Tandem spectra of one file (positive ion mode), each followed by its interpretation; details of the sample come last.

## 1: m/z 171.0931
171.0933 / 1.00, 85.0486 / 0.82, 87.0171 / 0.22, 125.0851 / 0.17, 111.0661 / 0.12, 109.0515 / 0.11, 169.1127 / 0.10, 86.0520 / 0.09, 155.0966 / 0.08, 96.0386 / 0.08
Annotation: Formula: undetermined. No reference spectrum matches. Observed at 23 s.

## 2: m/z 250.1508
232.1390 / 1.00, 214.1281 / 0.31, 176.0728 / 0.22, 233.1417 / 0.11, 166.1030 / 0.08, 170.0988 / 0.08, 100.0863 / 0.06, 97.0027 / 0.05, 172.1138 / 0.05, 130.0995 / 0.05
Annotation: Losses from the precursor: H2O to 232.1390, 2 H2O to 214.1281. By mass alone: 100.0863 C4H10N3+. Formula: undetermined. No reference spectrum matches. Observed at 27 s.

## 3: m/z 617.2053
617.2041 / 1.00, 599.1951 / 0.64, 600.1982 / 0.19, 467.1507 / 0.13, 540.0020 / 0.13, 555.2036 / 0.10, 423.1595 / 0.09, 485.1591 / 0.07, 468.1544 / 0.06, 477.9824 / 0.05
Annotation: Losses from the precursor: H2O to 599.1951. Candidate ion formulas, none certain: C22H37N2O18+, score 0.60. Under C22H37N2O18+: assigned ions: 599.1951 C22H35N2O17+, 555.2036 C21H35N2O15+, 467.1507 C17H27N2O13+, 423.1595 C16H27N2O11+. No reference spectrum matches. Observed at 31 s.

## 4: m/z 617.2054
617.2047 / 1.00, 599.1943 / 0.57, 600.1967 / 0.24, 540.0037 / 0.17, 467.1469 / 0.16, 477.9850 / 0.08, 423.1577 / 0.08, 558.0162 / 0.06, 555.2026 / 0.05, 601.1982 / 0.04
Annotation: Losses from the precursor: H2O to 599.1943. Candidate ion formulas, none certain: C29H36F3O9S+, score 0.75; C34H33O11+, score 0.25. If right, neutral C29H35F3O9S, [M+H]+. Under C29H36F3O9S+: fragments: 599.1943 C29H34F3O8S+, 555.2026 C28H34F3O6S+. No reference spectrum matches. Observed at 32 s.

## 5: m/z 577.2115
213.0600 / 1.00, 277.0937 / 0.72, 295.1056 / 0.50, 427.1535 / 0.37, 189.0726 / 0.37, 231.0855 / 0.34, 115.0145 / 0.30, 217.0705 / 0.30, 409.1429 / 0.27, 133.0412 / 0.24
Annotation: Formula: undetermined. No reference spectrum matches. Observed at 37 s.

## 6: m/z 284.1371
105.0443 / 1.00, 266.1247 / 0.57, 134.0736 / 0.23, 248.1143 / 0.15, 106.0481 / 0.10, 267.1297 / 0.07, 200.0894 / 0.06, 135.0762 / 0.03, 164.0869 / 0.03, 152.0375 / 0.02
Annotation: Losses from the precursor: H2O to 266.1247, 2 H2O to 248.1143. By mass alone: 105.0443 C6H5N2+. Formula: undetermined. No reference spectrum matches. Observed at 39 s.

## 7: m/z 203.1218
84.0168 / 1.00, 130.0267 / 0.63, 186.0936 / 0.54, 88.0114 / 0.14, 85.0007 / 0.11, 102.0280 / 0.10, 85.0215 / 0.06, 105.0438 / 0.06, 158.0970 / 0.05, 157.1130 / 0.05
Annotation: Losses from the precursor: NH3 to 186.0936. Formula: undetermined. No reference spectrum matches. Observed at 40 s.

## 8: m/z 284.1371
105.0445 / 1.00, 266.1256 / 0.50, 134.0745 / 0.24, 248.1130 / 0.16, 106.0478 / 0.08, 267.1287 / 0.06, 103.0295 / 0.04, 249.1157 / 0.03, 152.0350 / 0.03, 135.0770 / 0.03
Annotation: Losses from the precursor: H2O to 266.1256. By mass alone: 105.0445 C6H5N2+. Candidate ion formulas, none certain: C11H18N5O4+, score 0.47. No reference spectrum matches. Observed at 40 s.

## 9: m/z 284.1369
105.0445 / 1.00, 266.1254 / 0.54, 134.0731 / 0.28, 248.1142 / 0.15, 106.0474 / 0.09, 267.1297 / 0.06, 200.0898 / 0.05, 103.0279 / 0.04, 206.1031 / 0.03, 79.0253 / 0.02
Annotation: Losses from the precursor: H2O to 266.1254, 2 H2O to 248.1142. By mass alone: 105.0445 C6H5N2+. Candidate ion formulas, none certain: C11H18N5O4+, score 0.50. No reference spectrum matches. Observed at 42 s.

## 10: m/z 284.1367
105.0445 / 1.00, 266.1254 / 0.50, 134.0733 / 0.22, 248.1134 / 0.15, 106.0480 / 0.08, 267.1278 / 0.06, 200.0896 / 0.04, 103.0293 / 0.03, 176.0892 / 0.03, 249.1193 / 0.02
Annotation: Losses from the precursor: H2O to 266.1254. Candidate ion formulas, none certain: C11H18N5O4+, score 0.63. If right, neutral C11H17N5O4, [M+H]+. Under C11H18N5O4+: peaks explained: 266.1254 C11H16N5O3+, 248.1134 C11H14N5O2+, 105.0445 C6H5N2+. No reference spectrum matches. Observed at 44 s.

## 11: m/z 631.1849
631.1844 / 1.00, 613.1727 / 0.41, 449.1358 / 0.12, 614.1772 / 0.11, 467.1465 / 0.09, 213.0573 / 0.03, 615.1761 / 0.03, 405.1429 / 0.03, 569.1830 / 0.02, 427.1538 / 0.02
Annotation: Losses from the precursor: H2O to 613.1727. Candidate ion formulas, none certain: C22H35N2O19+, score 0.29. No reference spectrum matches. Observed at 45 s.

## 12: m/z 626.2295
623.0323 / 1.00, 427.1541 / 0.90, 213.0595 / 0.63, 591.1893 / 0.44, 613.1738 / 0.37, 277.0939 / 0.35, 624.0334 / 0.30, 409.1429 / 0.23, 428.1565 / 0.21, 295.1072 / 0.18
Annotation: Losses from the precursor: H2O + NH3 to 591.1893. Formula: undetermined. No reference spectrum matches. Observed at 48 s.

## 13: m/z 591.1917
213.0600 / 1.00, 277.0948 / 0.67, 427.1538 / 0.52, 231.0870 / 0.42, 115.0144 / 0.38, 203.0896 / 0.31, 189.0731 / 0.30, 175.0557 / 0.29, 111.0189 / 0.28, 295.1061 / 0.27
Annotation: By mass alone: 111.0189 C4H3N2O2+. Formula: undetermined. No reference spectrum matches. Observed at 49 s.

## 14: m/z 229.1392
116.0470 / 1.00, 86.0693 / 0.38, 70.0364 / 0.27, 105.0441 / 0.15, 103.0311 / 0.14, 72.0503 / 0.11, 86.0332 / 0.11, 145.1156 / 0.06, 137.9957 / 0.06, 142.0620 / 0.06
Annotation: Formula: undetermined. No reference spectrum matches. Observed at 61 s.

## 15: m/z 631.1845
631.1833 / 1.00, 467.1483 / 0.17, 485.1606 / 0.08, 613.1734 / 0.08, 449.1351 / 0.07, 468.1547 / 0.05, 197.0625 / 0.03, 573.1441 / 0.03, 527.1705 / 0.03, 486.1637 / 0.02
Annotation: Losses from the precursor: H2O to 613.1734. Formula: undetermined. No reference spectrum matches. Observed at 62 s.

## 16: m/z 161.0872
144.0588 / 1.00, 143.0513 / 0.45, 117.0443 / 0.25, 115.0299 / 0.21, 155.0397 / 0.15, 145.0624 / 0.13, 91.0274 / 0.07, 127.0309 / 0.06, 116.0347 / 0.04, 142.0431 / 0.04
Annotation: Probably not a sample metabolite as such: calcium adduct ion, CaC6H17O2+. Observed at 66 s.

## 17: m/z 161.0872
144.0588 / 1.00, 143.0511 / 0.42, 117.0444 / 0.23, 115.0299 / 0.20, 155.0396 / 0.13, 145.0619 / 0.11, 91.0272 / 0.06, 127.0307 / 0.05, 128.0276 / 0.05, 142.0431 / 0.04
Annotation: Probably not a sample metabolite as such: calcium adduct ion, CaC6H17O2+. Observed at 68 s.

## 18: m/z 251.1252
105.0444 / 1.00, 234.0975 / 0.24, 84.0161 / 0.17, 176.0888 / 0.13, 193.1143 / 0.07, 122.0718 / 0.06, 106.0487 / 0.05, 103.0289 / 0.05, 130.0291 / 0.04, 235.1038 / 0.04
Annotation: Losses from the precursor: NH3 to 234.0975. By mass alone: 105.0444 C6H5N2+. Candidate ion formulas, none certain: C9H19N2O6+, score 0.49; C10H23N2OS2+, score 0.29; C10H15N6O2+, score 0.14. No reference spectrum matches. Observed at 117 s.

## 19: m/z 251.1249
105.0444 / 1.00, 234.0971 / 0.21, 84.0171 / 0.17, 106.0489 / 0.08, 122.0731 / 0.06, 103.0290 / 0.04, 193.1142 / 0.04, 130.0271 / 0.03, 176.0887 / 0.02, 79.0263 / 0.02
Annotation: Losses from the precursor: NH3 to 234.0971. By mass alone: 105.0444 C6H5N2+. Candidate ion formulas, none certain: C10H23N2OS2+, score 0.28; C9H19N2O6+, score 0.19; C10H15N6O2+, score 0.09. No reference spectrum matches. Observed at 118 s.

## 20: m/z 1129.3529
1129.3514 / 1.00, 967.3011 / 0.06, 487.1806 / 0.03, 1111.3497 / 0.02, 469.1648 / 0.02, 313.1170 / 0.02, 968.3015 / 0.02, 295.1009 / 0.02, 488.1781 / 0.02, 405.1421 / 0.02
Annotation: Losses from the precursor: C6H10O5 to 967.3011. Formula: undetermined. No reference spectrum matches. Observed at 129 s.

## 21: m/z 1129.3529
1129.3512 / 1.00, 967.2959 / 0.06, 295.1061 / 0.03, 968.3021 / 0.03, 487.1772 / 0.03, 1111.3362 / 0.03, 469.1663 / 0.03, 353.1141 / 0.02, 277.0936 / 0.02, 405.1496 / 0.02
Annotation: Losses from the precursor: H2O to 1111.3362, C6H10O5 to 967.2959. Formula: undetermined. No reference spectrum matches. Observed at 132 s.

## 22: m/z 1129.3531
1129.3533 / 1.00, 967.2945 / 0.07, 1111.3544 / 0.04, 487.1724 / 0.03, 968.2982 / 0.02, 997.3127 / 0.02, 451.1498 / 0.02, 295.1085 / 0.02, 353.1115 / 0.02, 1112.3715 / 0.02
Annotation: Losses from the precursor: C5H8O4 to 997.3127, C6H10O5 to 967.2945. Formula: undetermined. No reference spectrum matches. Observed at 133 s.

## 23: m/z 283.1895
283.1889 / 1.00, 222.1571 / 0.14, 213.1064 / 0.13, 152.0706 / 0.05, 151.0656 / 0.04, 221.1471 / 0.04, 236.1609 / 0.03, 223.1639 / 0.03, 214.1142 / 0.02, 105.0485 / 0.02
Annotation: Formula: undetermined. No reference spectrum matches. Observed at 136 s.

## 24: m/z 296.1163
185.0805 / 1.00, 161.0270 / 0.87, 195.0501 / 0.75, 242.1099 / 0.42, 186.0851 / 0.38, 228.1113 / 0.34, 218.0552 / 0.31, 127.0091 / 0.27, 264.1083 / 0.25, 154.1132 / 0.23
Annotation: Formula: undetermined. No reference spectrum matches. Observed at 138 s.

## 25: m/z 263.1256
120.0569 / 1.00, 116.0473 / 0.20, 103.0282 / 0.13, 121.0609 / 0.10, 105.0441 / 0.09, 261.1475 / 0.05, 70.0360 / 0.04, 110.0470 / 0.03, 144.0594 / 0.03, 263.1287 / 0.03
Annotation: By mass alone: 105.0441 C6H5N2+. Candidate ion formulas, none certain: C11H23N2OS2+, score 0.09. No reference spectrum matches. Observed at 140 s.

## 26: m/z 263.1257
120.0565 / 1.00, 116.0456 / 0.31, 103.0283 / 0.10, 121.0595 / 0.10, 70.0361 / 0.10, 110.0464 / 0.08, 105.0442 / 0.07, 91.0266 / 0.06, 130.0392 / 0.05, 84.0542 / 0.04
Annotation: By mass alone: 130.0392 C7H4N3+, 105.0442 C6H5N2+. Candidate ion formulas, none certain: C11H15N6O2+, score 0.25. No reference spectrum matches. Observed at 145 s.

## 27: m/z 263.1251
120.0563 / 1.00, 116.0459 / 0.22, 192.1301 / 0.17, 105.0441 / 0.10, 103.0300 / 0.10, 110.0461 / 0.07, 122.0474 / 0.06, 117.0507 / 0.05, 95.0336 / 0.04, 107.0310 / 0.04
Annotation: By mass alone: 105.0441 C6H5N2+. Candidate ion formulas, none certain: C11H15N6O2+, score 0.15; C11H23N2OS2+, score 0.10. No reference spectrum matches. Observed at 146 s.

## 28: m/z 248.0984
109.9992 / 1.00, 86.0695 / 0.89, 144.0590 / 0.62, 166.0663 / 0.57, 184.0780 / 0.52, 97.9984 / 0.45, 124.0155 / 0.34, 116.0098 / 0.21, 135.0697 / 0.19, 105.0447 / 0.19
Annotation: By mass alone: 105.0447 C6H5N2+. Formula: undetermined. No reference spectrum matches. Observed at 148 s.

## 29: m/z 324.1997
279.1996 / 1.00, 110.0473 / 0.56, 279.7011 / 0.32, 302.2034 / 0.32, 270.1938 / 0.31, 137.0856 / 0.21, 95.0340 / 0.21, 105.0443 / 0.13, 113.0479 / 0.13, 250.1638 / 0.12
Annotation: By mass alone: 105.0443 C6H5N2+. Formula: undetermined. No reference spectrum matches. Observed at 176 s.

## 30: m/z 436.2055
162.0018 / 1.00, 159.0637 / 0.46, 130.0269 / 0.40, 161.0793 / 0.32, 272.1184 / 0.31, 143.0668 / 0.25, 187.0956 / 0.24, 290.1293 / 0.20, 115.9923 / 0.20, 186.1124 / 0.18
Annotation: Formula: undetermined. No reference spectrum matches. Observed at 185 s.

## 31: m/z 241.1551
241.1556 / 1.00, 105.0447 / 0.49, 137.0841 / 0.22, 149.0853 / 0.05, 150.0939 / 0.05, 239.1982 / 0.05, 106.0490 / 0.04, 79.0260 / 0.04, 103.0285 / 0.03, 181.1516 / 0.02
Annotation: Candidate ion formulas, none certain: C12H21N2O3+, score 0.31. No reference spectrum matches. Observed at 189 s.

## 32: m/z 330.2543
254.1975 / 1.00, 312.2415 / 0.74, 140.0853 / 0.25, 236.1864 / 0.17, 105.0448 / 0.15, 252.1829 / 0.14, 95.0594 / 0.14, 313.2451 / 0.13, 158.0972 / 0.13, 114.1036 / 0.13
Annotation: By mass alone: 158.0972 C11H12N+, 105.0448 C6H5N2+. Formula: undetermined. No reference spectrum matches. Observed at 189 s.

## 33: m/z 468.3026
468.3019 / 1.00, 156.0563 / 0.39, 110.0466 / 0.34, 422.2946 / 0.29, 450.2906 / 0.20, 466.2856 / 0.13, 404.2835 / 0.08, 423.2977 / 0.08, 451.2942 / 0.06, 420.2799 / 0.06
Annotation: Losses from the precursor: H2O to 450.2906, CH2O2 to 422.2946. Formula: undetermined. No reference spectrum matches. Observed at 199 s.

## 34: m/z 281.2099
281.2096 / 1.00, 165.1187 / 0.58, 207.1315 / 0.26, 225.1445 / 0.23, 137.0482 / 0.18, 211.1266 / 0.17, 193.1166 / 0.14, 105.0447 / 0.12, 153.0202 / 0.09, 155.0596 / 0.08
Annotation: Formula: undetermined. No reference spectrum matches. Observed at 201 s.

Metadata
Organism: Xerocomellus atropurpureus
Instrument: impact HD
Sample: extract: methanol; setting: wild collected, mushroom festival, rural; material: mushroom fruiting body tissue
Study: Mount Pisgah Mushrooms 2019 Samples
